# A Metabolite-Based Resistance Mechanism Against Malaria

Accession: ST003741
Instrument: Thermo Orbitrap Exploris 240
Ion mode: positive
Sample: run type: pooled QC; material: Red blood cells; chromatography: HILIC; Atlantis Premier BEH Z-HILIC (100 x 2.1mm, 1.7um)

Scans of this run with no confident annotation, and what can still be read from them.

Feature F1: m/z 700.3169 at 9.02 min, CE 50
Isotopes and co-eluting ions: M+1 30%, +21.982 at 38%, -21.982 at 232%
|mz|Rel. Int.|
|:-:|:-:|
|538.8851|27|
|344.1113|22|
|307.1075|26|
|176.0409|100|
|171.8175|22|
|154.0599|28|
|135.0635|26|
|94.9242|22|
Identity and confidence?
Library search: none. No formula scored well.

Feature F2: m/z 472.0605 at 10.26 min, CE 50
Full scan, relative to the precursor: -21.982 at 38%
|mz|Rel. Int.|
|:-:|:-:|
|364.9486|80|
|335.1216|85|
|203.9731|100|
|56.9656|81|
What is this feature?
Reads as inorganic or metal-containing ion.

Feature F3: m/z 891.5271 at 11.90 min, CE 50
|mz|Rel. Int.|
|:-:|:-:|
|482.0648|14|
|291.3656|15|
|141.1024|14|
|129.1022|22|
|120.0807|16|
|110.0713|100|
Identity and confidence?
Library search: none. No formula scored well. Fragments with one fitting formula: 141.1024 C7H13N2O+, 129.1022 C6H13N2O+, 120.0807 C8H10N+, 110.0713 C5H8N3+. Commonly read as 120.0807 (phenylalanine immonium), 110.0713 (histidine immonium), though other structures fit.

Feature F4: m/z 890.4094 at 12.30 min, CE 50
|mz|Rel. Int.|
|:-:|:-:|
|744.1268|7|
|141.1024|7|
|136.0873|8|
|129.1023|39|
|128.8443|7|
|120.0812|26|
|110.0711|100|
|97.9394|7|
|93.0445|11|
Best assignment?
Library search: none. No formula scored well. Fragments with one fitting formula: 141.1024 C7H13N2O+, 129.1023 C6H13N2O+, 110.0711 C5H8N3+, 93.0445 C5H5N2+. Commonly read as 110.0711 (histidine immonium), though other structures fit. The spectrum may be mixed.

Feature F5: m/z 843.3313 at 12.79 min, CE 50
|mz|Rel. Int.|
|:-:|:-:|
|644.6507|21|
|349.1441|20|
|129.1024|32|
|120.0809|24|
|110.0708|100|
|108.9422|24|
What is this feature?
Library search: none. No formula scored well. Fragments with one fitting formula: 129.1024 C6H13N2O+, 120.0809 C8H10N+, 110.0708 C5H8N3+. Commonly read as 120.0809 (phenylalanine immonium), 110.0708 (histidine immonium), though other structures fit. The spectrum may be mixed.

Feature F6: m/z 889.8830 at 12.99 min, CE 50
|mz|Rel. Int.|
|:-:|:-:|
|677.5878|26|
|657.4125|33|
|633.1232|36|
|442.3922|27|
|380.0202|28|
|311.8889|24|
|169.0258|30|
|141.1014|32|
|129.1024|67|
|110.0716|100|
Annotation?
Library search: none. No formula scored well. Fragments with one fitting formula: 129.1024 C6H13N2O+, 110.0716 C5H8N3+. Commonly read as 110.0716 (histidine immonium), though other structures fit. The spectrum may be mixed.

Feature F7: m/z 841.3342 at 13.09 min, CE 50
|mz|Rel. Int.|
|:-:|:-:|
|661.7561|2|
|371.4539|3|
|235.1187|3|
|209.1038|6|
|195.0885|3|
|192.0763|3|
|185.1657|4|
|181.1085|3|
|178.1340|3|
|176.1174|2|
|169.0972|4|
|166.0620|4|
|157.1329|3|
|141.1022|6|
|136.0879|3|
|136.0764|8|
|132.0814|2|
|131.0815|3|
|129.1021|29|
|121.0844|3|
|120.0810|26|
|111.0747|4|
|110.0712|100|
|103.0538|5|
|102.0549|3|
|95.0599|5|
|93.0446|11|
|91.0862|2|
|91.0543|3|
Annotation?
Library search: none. No formula scored well. Fragments with one fitting formula: 141.1022 C7H13N2O+, 129.1021 C6H13N2O+, 120.0810 C8H10N+, 110.0712 C5H8N3+, 103.0538 C8H7+, 95.0599 C5H7N2+, 93.0446 C5H5N2+. Commonly read as 120.0810 (phenylalanine immonium), 110.0712 (histidine immonium), though other structures fit. The spectrum may be mixed.

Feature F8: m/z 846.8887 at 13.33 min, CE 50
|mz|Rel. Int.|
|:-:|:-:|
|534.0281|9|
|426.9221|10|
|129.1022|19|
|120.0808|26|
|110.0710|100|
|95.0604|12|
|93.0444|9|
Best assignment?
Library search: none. No formula scored well. Fragments with one fitting formula: 129.1022 C6H13N2O+, 120.0808 C8H10N+, 110.0710 C5H8N3+, 95.0604 C5H7N2+, 93.0444 C5H5N2+. Commonly read as 120.0808 (phenylalanine immonium), 110.0710 (histidine immonium), though other structures fit.

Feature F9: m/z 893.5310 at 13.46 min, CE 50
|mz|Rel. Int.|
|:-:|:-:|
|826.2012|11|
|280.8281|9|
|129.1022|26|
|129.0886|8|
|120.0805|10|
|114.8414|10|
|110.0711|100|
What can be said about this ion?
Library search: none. No formula scored well. Fragments with one fitting formula: 129.1022 C6H13N2O+, 120.0805 C8H10N+, 110.0711 C5H8N3+. Commonly read as 110.0711 (histidine immonium), though other structures fit. The spectrum may be mixed.

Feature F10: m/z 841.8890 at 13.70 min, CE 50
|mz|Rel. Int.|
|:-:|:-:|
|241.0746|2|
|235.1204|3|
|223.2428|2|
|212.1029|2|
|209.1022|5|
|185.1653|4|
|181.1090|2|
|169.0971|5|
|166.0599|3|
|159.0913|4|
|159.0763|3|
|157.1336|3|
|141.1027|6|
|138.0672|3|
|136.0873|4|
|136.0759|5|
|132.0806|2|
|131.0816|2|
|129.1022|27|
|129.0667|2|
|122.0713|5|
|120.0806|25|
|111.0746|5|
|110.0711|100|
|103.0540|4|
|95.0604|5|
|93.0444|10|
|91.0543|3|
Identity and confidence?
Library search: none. No formula scored well. Fragments with one fitting formula: 169.0971 C8H13N2O2+, 136.0759 C8H10NO+, 129.1022 C6H13N2O+, 120.0806 C8H10N+, 110.0711 C5H8N3+, 93.0444 C5H5N2+. Commonly read as 120.0806 (phenylalanine immonium), 110.0711 (histidine immonium), though other structures fit. The spectrum may be mixed.

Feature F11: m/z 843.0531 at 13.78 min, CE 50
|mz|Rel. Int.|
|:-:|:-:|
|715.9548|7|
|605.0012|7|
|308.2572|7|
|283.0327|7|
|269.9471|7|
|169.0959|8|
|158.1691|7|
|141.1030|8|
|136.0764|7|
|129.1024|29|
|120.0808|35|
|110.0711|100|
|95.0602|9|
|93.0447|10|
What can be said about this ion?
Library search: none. No formula scored well. Fragments with one fitting formula: 129.1024 C6H13N2O+, 120.0808 C8H10N+, 110.0711 C5H8N3+, 95.0602 C5H7N2+, 93.0447 C5H5N2+. Commonly read as 120.0808 (phenylalanine immonium), 110.0711 (histidine immonium), though other structures fit.

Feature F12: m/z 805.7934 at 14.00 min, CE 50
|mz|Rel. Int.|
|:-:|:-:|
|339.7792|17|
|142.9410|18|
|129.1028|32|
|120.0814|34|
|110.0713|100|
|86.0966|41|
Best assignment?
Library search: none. No formula scored well. Fragments with one fitting formula: 110.0713 C5H8N3+, 86.0966 C5H12N+. Commonly read as 110.0713 (histidine immonium), 86.0966 (leucine or isoleucine immonium), though other structures fit.

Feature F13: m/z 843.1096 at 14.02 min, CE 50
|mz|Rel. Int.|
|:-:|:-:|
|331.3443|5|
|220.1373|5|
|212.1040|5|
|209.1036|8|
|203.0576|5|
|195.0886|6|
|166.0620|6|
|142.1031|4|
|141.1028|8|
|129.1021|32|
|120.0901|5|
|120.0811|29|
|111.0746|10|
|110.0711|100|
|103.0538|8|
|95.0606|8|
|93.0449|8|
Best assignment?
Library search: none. No formula scored well. Fragments with one fitting formula: 129.1021 C6H13N2O+, 120.0811 C8H10N+, 110.0711 C5H8N3+, 103.0538 C8H7+, 95.0606 C5H7N2+, 93.0449 C5H5N2+. Commonly read as 120.0811 (phenylalanine immonium), 110.0711 (histidine immonium), though other structures fit. The spectrum may be mixed.

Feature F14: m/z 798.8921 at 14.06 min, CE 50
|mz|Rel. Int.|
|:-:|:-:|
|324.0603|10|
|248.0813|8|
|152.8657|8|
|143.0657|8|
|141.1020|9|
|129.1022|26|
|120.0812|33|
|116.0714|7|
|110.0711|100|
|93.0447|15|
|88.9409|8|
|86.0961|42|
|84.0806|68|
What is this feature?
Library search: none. No formula scored well. Fragments with one fitting formula: 141.1020 C7H13N2O+, 129.1022 C6H13N2O+, 110.0711 C5H8N3+, 93.0447 C5H5N2+, 86.0961 C5H12N+, 84.0806 C5H10N+. Commonly read as 110.0711 (histidine immonium), 86.0961 (leucine or isoleucine immonium), 84.0806 (lysine or pipecolate immonium), though other structures fit. The spectrum may be mixed.

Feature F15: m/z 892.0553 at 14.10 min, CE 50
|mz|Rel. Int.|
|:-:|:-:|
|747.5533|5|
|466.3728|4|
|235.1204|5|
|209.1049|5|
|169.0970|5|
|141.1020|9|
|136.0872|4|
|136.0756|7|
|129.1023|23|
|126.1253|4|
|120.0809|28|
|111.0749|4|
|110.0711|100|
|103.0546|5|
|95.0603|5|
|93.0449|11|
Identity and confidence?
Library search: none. No formula scored well. Fragments with one fitting formula: 169.0970 C8H13N2O2+, 141.1020 C7H13N2O+, 136.0756 C8H10NO+, 129.1023 C6H13N2O+, 120.0809 C8H10N+, 110.0711 C5H8N3+, 93.0449 C5H5N2+. Commonly read as 120.0809 (phenylalanine immonium), 110.0711 (histidine immonium), though other structures fit. The spectrum may be mixed.

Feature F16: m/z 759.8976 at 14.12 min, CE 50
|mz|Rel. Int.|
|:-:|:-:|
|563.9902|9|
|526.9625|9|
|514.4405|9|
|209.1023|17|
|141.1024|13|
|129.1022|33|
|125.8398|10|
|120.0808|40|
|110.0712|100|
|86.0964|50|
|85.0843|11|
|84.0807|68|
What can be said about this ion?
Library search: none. No formula scored well. Fragments with one fitting formula: 141.1024 C7H13N2O+, 129.1022 C6H13N2O+, 120.0808 C8H10N+, 110.0712 C5H8N3+, 86.0964 C5H12N+, 84.0807 C5H10N+. Commonly read as 120.0808 (phenylalanine immonium), 110.0712 (histidine immonium), 86.0964 (leucine or isoleucine immonium), though other structures fit.
